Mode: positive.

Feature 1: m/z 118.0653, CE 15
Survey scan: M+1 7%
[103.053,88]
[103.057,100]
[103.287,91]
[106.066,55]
Ion formula probably C8H8N+. Retention 2.1 min.

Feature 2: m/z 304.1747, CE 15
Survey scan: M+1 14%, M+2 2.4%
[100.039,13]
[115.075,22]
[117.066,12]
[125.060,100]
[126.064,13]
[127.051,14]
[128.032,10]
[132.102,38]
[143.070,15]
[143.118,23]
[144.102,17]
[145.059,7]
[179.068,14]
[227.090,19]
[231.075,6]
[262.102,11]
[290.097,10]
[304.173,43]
Likely the lipid CAR 7:1;O2 (C14H25NO6, [M+H]+). A better scan would help confirm this. Retention 2.0 min.
Fragment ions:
  100.039 C4H6NO2+
  115.075 C6H11O2+
  125.060 C7H9O2+
  132.102 C6H14NO2+
  143.070 C7H11O3+
  144.102 C7H14NO2+
  227.090 C11H15O5+ (C3H11NO lost)
  304.173 C14H26NO6+ precursor

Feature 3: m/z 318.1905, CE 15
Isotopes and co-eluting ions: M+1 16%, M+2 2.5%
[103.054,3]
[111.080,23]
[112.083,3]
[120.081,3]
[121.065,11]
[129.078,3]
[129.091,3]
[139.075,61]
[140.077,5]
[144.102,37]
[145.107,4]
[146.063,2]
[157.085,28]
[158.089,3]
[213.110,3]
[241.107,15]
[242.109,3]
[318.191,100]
Likely the lipid CAR 8:1;O2 (C15H27NO6, [M+H]+). Retention 2.2 min.
Fragment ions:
  103.054 C8H7+
  111.080 C7H11O+
  120.081 C8H10N+
  121.065 C8H9O+
  129.091 C7H13O2+
  139.075 C8H11O2+
  144.102 C7H14NO2+
  157.085 C8H13O3+
  241.107 C12H17O5+ (C3H11NO lost)
  318.191 C15H28NO6+ precursor

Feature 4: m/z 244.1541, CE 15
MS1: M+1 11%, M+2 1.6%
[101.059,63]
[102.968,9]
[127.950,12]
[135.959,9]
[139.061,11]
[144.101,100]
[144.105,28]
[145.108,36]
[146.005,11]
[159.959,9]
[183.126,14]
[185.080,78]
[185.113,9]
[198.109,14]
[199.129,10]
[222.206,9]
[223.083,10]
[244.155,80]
Ion formula probably C12H22NO4+. Retention 2.1 min.
Fragment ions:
  101.059 C5H9O2+
  144.101 C7H14NO2+
  185.080 C9H13O4+ (C3H9N lost)
  244.155 C12H22NO4+ precursor

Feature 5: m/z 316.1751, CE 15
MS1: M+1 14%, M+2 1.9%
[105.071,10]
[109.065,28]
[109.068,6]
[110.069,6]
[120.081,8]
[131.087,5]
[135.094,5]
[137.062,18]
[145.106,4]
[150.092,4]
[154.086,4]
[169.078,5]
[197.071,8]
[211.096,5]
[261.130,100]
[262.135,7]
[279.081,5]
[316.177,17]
Ion formula probably C15H26NO6+. A better scan would help confirm this. Much of the strong signal is not assigned to this ion. Retention 2.1 min.

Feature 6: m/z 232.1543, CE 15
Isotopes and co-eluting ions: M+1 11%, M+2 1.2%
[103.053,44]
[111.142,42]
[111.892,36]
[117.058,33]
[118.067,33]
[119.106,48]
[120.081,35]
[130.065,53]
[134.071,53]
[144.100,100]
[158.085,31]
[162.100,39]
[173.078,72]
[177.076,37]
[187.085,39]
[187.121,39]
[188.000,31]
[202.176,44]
Ion formula probably C11H22NO4+. A better scan would help confirm this. Much of the strong signal is not assigned to this ion. Retention 2.0 min.

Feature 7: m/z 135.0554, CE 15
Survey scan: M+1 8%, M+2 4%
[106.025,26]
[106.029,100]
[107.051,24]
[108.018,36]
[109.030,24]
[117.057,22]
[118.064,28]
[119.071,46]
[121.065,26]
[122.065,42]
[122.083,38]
Ion formula C7H7N2O+; adduct and structure open. A better scan would help confirm this. Much of the strong signal is not assigned to this ion. Retention 2.2 min.

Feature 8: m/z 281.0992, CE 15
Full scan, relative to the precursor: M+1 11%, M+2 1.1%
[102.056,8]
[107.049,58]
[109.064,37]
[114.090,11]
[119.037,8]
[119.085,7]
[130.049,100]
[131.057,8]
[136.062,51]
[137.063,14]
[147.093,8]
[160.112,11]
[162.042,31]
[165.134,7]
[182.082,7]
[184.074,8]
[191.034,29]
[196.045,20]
Ion C10H13N6O4+, likely [M+H]+ of C10H12N6O4; structure open. A better scan would help confirm this. Retention 2.0 min.
Fragment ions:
  102.056 C4H8NO2+
  136.062 C5H6N5+
  162.042 C6H4N5O+
Structure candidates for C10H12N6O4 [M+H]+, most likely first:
  15% 3-hydroxy-2-(7H-purin-6-ylcarbamoylamino)butanoic acid, CC(O)C(NC(=O)Nc1ncnc2nc[nH]c12)C(=O)O
  85% other

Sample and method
Acquired on: Waters SYNAPT G2-S
